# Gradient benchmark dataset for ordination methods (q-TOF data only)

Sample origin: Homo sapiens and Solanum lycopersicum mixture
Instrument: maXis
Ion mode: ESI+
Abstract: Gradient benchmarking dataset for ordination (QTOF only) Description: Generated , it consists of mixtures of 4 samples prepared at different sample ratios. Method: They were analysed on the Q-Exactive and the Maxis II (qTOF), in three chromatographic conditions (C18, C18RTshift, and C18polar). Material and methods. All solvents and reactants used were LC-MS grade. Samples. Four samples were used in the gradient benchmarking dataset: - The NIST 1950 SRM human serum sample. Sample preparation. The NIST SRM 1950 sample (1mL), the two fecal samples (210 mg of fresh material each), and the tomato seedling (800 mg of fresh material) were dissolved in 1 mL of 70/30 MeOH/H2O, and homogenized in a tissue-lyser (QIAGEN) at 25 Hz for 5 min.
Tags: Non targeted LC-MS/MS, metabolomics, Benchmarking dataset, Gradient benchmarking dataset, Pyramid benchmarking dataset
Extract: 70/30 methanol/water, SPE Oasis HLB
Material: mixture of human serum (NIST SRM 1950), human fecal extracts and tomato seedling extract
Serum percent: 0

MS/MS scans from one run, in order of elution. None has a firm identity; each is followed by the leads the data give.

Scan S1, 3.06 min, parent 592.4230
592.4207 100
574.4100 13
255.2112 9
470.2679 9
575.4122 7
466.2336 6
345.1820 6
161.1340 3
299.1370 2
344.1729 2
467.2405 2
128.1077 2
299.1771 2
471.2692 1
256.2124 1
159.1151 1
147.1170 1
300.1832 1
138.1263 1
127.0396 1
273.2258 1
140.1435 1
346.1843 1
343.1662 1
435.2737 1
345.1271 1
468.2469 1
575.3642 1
Best ion formula, uncertain: C34H58NO7+. A better scan would help confirm this.

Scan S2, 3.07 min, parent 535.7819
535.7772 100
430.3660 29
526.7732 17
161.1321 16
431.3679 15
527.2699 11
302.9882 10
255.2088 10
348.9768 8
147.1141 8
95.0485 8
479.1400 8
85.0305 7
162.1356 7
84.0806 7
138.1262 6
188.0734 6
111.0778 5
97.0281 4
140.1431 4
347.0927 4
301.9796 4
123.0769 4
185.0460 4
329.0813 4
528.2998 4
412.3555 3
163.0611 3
Small ions: 161.1321 C12H17+, 140.1431 C9H18N+, 84.0806 C5H10N+. Commonly read as 84.0806 (lysine or pipecolate immonium), though other structures fit. Formula: undetermined. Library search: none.

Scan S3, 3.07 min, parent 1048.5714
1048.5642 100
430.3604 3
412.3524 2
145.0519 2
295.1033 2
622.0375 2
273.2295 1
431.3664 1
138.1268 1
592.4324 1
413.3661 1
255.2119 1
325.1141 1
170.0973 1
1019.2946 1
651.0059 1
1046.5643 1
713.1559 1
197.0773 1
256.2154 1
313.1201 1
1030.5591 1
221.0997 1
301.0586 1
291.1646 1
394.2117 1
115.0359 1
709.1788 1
Best ion formula, uncertain: C51H86NO21+.

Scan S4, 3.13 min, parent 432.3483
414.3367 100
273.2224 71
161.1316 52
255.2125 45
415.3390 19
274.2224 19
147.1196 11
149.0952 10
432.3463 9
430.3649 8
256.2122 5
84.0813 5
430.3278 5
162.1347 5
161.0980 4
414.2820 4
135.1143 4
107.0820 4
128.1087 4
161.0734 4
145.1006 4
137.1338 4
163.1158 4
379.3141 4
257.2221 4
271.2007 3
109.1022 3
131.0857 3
Ion C27H46NO3+, likely [M+H]+ of C27H45NO3; structure open. Class: Steroids and steroid derivatives. A better scan would help confirm this.
Assigned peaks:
  m/z 84.0813 C5H10N+
  m/z 149.0952 C10H13O+
  m/z 161.1316 C12H17+
  m/z 273.2224 C19H29O+
  m/z 414.3367 C27H44NO2+ loss of H2O
  m/z 432.3463 C27H46NO3+ precursor
Ranked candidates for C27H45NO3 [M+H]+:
  CC1CNC2(OC3CC4C5CCC6CC(O)CCC6(C)C5CCC4(C)C3C2C)C(O)C1 (0.16)
  Peimine, CC1CCC2N(C1)CC1C3CC4C(CC(O)C5CC(O)CCC54C)C3CCC1C2(C)O (0.08)
  CC1CNC2C(C)C3C(CC4C5CCC6CC(O)CCC6(C)C5CCC43C)OC2(O)C1 (0.08)
  CC1CNC2(CC1O)OC1CC3C4CCC5CC(O)CCC5(C)C4CCC3(C)C1C2C (0.04)
  not listed (0.64)

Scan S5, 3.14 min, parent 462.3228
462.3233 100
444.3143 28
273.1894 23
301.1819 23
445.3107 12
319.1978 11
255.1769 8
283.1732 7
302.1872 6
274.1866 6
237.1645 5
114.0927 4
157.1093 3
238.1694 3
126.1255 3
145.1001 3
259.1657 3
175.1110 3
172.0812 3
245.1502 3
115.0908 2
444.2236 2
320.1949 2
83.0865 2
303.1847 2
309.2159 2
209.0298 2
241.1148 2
Best ion formula, uncertain: C27H44NO5+.

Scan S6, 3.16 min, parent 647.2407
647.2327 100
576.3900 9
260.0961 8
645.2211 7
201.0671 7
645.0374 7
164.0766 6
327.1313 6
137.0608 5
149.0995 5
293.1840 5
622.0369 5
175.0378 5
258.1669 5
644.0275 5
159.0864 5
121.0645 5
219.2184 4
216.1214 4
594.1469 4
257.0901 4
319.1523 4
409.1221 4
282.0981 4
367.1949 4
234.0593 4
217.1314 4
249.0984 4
Best ion formula, uncertain: C36H36N2NaO8+. Another ion of the same compound would help confirm this.

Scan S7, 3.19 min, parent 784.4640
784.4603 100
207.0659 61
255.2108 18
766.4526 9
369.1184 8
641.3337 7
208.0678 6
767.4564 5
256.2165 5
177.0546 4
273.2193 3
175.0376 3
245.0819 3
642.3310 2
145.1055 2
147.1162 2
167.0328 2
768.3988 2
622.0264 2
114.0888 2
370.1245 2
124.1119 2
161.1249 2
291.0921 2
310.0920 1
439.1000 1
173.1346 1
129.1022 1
Ion C44H66NO11+, likely [M+H]+ of C44H65NO11; structure open. Class: Steroids and steroid derivatives.
Assigned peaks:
  m/z 177.0546 C10H9O3+
  m/z 207.0659 C11H11O4+
  m/z 245.0819 C14H13O4+
  m/z 255.2108 C19H27+
  m/z 369.1184 C17H21O9+
  m/z 641.3337 C36H49O10+
  m/z 766.4526 C44H64NO10+ loss of H2O
  m/z 784.4603 C44H66NO11+ precursor
Ranked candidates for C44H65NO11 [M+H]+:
  COc1cc(C=CC(=O)OCC2OC(OC3CCC4(C)C(CCC5C4CCC4(C)C5CC5OC6(CCC(C)CN6)C(C)C54)C3)C(O)C(O)C2O)cc(OC)c1O (in silico) (0.14)
  COc1cc(C=CC(=O)OC2C(OC3CCC4(C)C(CCC5C4CCC4(C)C5CC5OC6(CCC(C)CN6)C(C)C54)C3)OC(CO)C(O)C2O)cc(OC)c1O (in silico) (0.05)
  not listed (0.81)

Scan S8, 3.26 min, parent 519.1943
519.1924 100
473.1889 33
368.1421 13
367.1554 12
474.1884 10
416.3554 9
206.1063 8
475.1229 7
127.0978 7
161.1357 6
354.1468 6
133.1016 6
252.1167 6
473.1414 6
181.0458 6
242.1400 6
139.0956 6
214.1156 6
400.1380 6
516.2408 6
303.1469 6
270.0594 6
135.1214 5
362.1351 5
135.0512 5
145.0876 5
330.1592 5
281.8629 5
Mass differences fit CH2O2 to 473.1889. Small ions: 133.1016 C10H13+, 127.0978 C5H11N4+. Formula: undetermined. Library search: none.

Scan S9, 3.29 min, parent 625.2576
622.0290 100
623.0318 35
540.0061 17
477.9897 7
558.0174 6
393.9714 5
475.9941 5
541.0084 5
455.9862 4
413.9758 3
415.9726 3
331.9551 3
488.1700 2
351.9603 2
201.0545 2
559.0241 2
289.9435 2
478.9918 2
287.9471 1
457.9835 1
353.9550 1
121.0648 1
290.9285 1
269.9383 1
Best ion formula, uncertain: C36H37N2O8+. Some main peaks are unassigned, so the spectrum may be mixed.

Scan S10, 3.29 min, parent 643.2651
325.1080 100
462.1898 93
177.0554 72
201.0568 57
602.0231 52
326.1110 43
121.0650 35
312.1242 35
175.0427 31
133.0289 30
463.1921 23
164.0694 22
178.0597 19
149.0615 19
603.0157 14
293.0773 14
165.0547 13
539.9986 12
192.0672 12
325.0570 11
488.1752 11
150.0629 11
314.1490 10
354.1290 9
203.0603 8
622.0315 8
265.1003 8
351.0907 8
[M+H]+ of C36H38N2O9; a weak lead is Cannabisin E, COc1cc(C(O)C(Oc2ccc(C=CC(=O)NCCc3ccc(O)cc3)cc2OC)C(=O)NCCc2ccc(O)cc2)ccc1O or something close to it.
Assigned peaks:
  m/z 121.0650 C8H9O+
  m/z 133.0289 C8H5O2+
  m/z 165.0547 C9H9O3+
  m/z 177.0554 C10H9O3+
  m/z 265.1003 C21H13+
  m/z 293.0773 C13H13N2O6+
  m/z 312.1242 C18H18NO4+
  m/z 325.0570 C17H11NO6+•
  m/z 325.1080 C19H17O5+
  m/z 462.1898 C27H28NO6+
Ranked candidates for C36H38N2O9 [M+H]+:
  Cannabisin E, COc1cc(C(O)C(Oc2ccc(C=CC(=O)NCCc3ccc(O)cc3)cc2OC)C(=O)NCCc2ccc(O)cc2)ccc1O (0.49)
  COc1cc(C=CC(=O)NCCc2ccc(O)cc2)cc(OC(C(=O)NCCc2ccc(O)cc2)C(O)c2ccc(O)c(OC)c2)c1 (0.11)
  not listed (0.40)

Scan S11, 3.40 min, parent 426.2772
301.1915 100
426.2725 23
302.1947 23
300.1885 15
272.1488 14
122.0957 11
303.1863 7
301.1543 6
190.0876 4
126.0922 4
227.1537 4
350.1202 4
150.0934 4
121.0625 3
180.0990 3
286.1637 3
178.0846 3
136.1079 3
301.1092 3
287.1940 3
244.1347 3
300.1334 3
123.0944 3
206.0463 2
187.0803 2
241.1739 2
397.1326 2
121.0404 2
Best ion formula, uncertain: C25H36N3O3+. A better scan would help confirm this.
Assigned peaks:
  m/z 122.0957 C8H12N+
  m/z 300.1885 C23H24+•
  m/z 301.1543 C17H21N2O3+
  m/z 301.1915 C18H25N2O2+
  m/z 426.2725 C25H36N3O3+ precursor

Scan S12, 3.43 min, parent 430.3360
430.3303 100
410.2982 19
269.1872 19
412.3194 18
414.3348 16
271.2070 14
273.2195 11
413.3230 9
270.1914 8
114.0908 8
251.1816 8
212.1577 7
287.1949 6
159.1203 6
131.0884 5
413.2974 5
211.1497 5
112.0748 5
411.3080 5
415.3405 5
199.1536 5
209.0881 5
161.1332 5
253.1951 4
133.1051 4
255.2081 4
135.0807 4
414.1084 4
Small ions: 161.1332 C12H17+, 135.0807 C9H11O+. Formula: undetermined. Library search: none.

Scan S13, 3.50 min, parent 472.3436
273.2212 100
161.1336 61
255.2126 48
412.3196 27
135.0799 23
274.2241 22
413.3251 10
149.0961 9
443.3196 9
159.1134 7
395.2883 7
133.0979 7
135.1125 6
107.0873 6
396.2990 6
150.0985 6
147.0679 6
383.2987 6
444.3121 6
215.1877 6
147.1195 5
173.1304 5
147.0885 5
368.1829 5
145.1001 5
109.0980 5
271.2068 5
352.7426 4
Best ion formula, uncertain: C29H46NO4+. A better scan would help confirm this.
Assigned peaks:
  m/z 135.0799 C9H11O+
  m/z 149.0961 C10H13O+
  m/z 271.2068 C19H27O+
  m/z 273.2212 C19H29O+
  m/z 412.3196 C27H42NO2+ loss of C2H4O2
  m/z 444.3121 C27H42NO4+ loss of C2H4

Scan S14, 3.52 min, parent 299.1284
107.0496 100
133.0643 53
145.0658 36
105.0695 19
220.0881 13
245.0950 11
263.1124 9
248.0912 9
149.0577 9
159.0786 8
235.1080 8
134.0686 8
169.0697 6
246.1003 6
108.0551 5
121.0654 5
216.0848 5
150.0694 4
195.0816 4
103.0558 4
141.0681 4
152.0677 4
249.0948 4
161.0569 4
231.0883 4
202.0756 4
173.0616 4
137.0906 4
The ion is C18H19O4+. A better scan would help confirm this.
Assigned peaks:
  m/z 105.0695 C8H9+
  m/z 107.0496 C7H7O+
  m/z 121.0654 C8H9O+
  m/z 133.0643 C9H9O+
  m/z 145.0658 C10H9O+
  m/z 220.0881 C16H12O+•
  m/z 245.0950 C18H13O+ loss of 3 H2O
Ranked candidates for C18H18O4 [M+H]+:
  Enterolactone, O=C1OCC(Cc2cccc(O)c2)C1Cc1cccc(O)c1 (0.24)
  3,4-bis[(4-hydroxyphenyl)methyl]oxolan-2-one, O=C1OCC(Cc2ccc(O)cc2)C1Cc1ccc(O)cc1 (0.07)
  not listed (0.69)

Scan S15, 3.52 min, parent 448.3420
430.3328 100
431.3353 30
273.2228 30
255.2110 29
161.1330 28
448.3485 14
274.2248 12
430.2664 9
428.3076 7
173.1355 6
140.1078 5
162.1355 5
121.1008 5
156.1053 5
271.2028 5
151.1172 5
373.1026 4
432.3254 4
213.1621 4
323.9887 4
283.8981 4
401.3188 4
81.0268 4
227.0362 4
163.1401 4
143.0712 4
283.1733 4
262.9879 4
The ion is C27H46NO4+. A better scan would help confirm this.
Assigned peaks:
  m/z 121.1008 C9H13+
  m/z 140.1078 C8H14NO+
  m/z 161.1330 C12H17+
  m/z 255.2110 C19H27+
  m/z 430.3328 C27H44NO3+ loss of H2O

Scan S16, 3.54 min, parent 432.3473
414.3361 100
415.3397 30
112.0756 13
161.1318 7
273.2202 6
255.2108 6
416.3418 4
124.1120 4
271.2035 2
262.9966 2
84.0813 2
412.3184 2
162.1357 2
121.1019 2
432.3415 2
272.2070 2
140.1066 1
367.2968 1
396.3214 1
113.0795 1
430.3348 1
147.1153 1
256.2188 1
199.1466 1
[M+H]+ of C27H45NO3; a weak lead is CC1CNC2C(C)C3C(CC4C5CCC6CC(O)CCC6(C)C5CCC43C)OC2(O)C1 or something close to it. Class: Steroids and steroid derivatives.
Assigned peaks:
  m/z 112.0756 C6H10NO+
  m/z 124.1120 C8H14N+
  m/z 161.1318 C12H17+
  m/z 255.2108 C19H27+
  m/z 273.2202 C19H29O+
  m/z 414.3361 C27H44NO2+ loss of H2O
Ranked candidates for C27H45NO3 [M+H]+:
  CC1CNC2C(C)C3C(CC4C5CCC6CC(O)CCC6(C)C5CCC43C)OC2(O)C1 (0.24)
  CC1CNC2(CC1O)OC1CC3C4CCC5CC(O)CCC5(C)C4CCC3(C)C1C2C (0.06)
  Peimine, CC1CCC2N(C1)CC1C3CC4C(CC(O)C5CC(O)CCC54C)C3CCC1C2(C)O (0.03)
  not listed (0.67)

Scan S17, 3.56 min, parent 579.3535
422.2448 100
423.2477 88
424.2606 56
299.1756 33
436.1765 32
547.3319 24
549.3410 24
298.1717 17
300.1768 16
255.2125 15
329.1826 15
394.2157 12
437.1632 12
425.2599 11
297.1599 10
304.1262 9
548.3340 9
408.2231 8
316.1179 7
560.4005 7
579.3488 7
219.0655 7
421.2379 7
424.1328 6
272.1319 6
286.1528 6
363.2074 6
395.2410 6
Best ion formula, uncertain: C33H47N4O5+.
Assigned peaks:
  m/z 219.0655 C12H11O4+
  m/z 297.1599 C18H21N2O2+
  m/z 298.1717 C23H22+•
  m/z 299.1756 C18H23N2O2+
  m/z 316.1179 C17H18NO5+
  m/z 329.1826 C14H25N4O5+
  m/z 363.2074 C23H27N2O2+
  m/z 394.2157 C25H30O4+•
  m/z 421.2379 C27H33O4+
  m/z 422.2448 C25H32N3O3+
  m/z 424.2606 C25H34N3O3+
  m/z 579.3488 C33H47N4O5+ precursor

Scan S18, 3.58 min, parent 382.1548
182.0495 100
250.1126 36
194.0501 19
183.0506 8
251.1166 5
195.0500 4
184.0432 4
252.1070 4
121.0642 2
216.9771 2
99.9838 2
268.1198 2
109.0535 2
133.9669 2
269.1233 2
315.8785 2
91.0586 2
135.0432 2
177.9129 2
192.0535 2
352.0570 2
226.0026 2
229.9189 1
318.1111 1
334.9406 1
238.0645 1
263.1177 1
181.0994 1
[M+H]+ of C16H23N5O4S, probably CSc1nc(NCC=C(C)C)c2ncn(C3OC(CO)C(O)C3O)c2n1.
Assigned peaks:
  m/z 182.0495 C6H8N5S+
  m/z 194.0501 C7H8N5S+
  m/z 250.1126 C11H16N5S+
Ranked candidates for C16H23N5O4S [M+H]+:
  CSc1nc(NCC=C(C)C)c2ncn(C3OC(CO)C(O)C3O)c2n1 (0.73)
  not listed (0.27)

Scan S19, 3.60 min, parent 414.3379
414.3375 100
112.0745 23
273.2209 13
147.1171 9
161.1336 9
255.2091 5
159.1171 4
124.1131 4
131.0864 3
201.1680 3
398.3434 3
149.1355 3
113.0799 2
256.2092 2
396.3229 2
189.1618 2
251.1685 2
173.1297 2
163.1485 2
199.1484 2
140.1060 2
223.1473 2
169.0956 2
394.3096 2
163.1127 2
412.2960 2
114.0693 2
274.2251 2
Best ion formula, uncertain: C27H44NO2+.
